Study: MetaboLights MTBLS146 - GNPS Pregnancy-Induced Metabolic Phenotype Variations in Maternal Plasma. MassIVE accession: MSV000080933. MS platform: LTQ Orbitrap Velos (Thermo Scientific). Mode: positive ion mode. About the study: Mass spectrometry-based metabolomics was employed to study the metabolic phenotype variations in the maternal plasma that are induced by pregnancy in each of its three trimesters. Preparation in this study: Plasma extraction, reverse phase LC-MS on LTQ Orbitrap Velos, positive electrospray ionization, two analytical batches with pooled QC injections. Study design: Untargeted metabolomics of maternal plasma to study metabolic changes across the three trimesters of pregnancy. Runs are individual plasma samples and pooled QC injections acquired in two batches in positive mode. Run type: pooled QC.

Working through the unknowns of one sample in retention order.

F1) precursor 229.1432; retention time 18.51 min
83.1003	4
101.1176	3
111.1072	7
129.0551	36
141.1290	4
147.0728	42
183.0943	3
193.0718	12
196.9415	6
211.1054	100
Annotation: Ion formula probably C12H21O4+. A better scan would help confirm this. Some main peaks are unassigned, so the spectrum may be mixed.

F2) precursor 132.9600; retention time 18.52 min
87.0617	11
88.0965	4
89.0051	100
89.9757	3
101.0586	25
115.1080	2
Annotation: Likely inorganic or metal-containing ion. A better scan would help confirm this.

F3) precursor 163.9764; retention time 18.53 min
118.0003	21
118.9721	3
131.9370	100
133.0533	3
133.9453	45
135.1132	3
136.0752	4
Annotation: Likely inorganic or metal-containing ion. A better scan would help confirm this.

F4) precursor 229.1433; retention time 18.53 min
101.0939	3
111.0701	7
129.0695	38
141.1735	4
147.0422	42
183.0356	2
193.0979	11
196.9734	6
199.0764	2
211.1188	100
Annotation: Ion formula probably C12H21O4+. A better scan would help confirm this. Some main peaks are unassigned, so the spectrum may be mixed.

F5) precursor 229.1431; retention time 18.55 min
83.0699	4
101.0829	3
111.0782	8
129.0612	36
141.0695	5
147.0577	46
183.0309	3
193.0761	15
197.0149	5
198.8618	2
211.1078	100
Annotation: The ion is C12H21O4+. A better scan would help confirm this. Some main peaks are unassigned, so the spectrum may be mixed.

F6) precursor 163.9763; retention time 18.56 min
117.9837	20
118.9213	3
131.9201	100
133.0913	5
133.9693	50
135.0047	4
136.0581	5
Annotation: Likely inorganic or metal-containing ion. A better scan would help confirm this.

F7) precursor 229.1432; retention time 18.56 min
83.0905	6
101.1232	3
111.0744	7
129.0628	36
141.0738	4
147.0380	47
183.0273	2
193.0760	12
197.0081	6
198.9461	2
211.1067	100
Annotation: Ion formula probably C12H21O4+. A better scan would help confirm this. Some main peaks are unassigned, so the spectrum may be mixed.

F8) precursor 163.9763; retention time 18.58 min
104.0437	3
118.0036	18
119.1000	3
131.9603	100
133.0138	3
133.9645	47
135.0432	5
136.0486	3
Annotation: Likely inorganic or metal-containing ion. A better scan would help confirm this.

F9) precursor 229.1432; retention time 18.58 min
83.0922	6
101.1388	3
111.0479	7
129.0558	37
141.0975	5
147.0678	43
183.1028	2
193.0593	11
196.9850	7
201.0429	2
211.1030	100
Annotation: The ion is C12H21O4+. A better scan would help confirm this. Some main peaks are unassigned, so the spectrum may be mixed.

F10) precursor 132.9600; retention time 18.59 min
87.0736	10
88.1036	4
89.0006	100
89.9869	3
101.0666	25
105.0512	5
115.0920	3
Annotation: Likely inorganic or metal-containing ion. A better scan would help confirm this.

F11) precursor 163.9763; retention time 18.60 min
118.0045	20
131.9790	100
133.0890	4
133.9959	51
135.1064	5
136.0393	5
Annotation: Reads as nickel adduct ion (NiC7H6O+). A better scan would help confirm this.

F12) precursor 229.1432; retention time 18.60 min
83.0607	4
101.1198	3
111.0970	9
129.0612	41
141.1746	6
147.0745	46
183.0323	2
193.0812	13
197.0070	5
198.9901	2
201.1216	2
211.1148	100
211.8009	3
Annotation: Ion formula probably C12H21O4+. A better scan would help confirm this. Some main peaks are unassigned, so the spectrum may be mixed.

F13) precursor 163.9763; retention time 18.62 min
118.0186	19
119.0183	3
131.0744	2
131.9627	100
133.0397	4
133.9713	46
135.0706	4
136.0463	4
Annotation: Reads as iron adduct ion (FeC3H8O4+). A better scan would help confirm this.

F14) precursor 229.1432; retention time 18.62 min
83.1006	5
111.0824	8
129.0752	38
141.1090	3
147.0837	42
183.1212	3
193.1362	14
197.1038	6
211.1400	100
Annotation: Ion formula probably C12H21O4+. A better scan would help confirm this. Some main peaks are unassigned, so the spectrum may be mixed.

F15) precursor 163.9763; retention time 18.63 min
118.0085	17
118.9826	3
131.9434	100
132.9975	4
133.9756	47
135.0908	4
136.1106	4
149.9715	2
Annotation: Likely inorganic or metal-containing ion. A better scan would help confirm this.

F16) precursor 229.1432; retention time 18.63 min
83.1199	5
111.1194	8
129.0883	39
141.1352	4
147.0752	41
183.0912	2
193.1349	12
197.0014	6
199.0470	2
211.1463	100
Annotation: Ion formula probably C12H21O4+. A better scan would help confirm this. Some main peaks are unassigned, so the spectrum may be mixed.

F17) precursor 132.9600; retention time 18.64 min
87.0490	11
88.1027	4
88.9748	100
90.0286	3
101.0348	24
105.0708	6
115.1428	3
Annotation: Likely inorganic or metal-containing ion. A better scan would help confirm this.

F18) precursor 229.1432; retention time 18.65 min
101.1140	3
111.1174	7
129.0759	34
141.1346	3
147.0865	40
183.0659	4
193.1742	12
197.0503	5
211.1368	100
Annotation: Ion formula probably C12H21O4+. A better scan would help confirm this. Some main peaks are unassigned, so the spectrum may be mixed.

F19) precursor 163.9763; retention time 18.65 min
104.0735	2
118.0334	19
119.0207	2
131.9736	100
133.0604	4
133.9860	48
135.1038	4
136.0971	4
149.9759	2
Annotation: Likely inorganic or metal-containing ion. A better scan would help confirm this.

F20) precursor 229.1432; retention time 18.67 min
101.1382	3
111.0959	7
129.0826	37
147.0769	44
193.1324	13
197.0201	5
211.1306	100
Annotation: Ion formula probably C12H21O4+. A better scan would help confirm this.

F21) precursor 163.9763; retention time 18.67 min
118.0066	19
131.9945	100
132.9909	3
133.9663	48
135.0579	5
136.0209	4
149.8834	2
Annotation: Likely inorganic or metal-containing ion. A better scan would help confirm this.

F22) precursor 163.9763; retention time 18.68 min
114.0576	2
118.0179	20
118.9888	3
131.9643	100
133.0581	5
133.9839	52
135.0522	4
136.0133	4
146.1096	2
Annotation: Reads as iron adduct ion (FeC3H8O4+). A better scan would help confirm this.

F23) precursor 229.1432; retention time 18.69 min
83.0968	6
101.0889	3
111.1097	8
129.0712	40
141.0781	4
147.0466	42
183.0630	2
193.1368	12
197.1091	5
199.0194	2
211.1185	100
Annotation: Ion formula probably C12H21O4+. A better scan would help confirm this. Some main peaks are unassigned, so the spectrum may be mixed.

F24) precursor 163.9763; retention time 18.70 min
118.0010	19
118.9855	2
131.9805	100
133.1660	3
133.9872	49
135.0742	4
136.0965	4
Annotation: Likely inorganic or metal-containing ion. A better scan would help confirm this.

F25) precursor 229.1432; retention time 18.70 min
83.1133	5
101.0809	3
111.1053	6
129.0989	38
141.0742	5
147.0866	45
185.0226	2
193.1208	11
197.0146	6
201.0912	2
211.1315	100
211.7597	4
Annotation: Likely formula C12H20O4 ([M+H]+, ion C12H21O4+).
Peak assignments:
  211.1315: C12H19O3+ (loss of H2O)
  193.1208: C12H17O2+ (loss of 2 H2O)

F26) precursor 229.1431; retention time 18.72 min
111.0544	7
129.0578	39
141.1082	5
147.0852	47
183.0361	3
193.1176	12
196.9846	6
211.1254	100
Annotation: Ion formula probably C12H21O4+. A better scan would help confirm this. Some main peaks are unassigned, so the spectrum may be mixed.

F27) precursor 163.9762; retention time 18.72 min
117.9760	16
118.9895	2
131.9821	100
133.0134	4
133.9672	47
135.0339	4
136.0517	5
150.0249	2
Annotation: Likely inorganic or metal-containing ion. A better scan would help confirm this.

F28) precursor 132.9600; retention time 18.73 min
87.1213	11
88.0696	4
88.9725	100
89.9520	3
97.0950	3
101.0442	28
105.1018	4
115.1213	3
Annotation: Likely inorganic or metal-containing ion. A better scan would help confirm this.

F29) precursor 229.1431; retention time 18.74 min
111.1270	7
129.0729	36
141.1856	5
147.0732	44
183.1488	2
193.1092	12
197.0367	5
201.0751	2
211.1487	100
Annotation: Ion formula probably C12H21O4+. A better scan would help confirm this. Some main peaks are unassigned, so the spectrum may be mixed.
